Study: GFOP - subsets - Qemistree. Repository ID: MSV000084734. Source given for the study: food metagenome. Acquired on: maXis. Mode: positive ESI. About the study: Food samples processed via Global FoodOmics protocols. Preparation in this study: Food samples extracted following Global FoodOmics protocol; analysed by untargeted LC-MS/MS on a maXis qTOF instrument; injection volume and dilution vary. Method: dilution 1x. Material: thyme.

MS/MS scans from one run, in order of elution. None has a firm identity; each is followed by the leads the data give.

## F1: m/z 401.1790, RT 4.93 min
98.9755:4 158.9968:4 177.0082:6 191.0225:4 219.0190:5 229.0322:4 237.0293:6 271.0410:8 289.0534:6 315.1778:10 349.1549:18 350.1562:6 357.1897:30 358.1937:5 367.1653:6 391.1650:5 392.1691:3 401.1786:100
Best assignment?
Ion C17H30NaO9+, likely [M+Na]+ of C17H30O9; structure open.

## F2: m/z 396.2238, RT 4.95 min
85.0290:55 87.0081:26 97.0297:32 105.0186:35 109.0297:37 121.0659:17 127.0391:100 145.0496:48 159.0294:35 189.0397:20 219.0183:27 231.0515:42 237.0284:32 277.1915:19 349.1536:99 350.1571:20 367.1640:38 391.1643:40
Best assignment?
Ion C17H34NO9+, likely [M+NH4]+ of C17H30O9; structure open.

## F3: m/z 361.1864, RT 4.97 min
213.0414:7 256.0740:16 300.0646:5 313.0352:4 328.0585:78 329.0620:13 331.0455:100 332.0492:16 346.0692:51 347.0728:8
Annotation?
Composition C17H29O8+; not identified further. This scan alone may not settle the call. Some main peaks are unassigned, so the spectrum may be mixed.

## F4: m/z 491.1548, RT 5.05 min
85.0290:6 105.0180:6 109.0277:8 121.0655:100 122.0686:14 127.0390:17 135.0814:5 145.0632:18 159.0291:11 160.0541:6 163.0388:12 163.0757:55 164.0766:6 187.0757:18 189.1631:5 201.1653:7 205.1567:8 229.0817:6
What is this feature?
Tentative composition C24H27O11+. Confidence 0.83.
Peaks: 85.0290: C4H5O2+; 105.0180: C3H5O4+; 121.0655: C8H9O+; 127.0390: C6H7O3+; 135.0814: C9H11O+; 159.0291: C6H7O5+; 163.0388: C9H7O3+; 163.0757: C10H11O2+; 187.0757: C12H11O2+; 201.1653: C15H21+

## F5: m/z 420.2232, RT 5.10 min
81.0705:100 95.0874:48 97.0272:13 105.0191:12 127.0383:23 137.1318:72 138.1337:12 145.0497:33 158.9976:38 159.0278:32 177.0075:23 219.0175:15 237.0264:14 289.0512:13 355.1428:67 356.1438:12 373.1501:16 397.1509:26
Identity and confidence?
Tentative composition C19H34NO9+. This ion alone may not settle the call.

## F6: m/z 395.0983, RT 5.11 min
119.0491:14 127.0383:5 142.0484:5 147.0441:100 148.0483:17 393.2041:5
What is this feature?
Tentative composition C18H19O10+. Confidence 0.85.
Peaks: 119.0491: C8H7O+; 147.0441: C9H7O2+

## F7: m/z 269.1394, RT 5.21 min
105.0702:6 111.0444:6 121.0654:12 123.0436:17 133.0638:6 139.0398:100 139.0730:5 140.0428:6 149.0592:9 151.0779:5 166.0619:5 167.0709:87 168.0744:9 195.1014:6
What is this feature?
Tentative composition C14H21O5+. Confidence 0.62.
Peaks: 105.0702: C8H9+; 111.0444: C6H7O2+; 121.0654: C8H9O+; 123.0436: C7H7O2+; 139.0398: C7H7O3+; 167.0709: C9H11O3+; 195.1014: C11H15O3+ (C3H6O2 lost)

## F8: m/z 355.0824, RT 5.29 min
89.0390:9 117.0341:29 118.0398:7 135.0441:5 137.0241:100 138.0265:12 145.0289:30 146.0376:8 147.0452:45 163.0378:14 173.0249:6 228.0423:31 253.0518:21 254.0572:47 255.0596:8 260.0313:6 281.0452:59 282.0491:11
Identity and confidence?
Tentative composition C19H15O7+. Confidence 0.67.
Peaks: 89.0390: C7H5+; 117.0341: C8H5O+; 135.0441: C8H7O2+; 137.0241: C7H5O3+; 145.0289: C9H5O2+; 147.0452: C9H7O2+; 228.0423: C13H8O4+•; 253.0518: C15H9O4+; 254.0572: C15H10O4+•; 281.0452: C16H9O5+ (C3H6O2 lost)
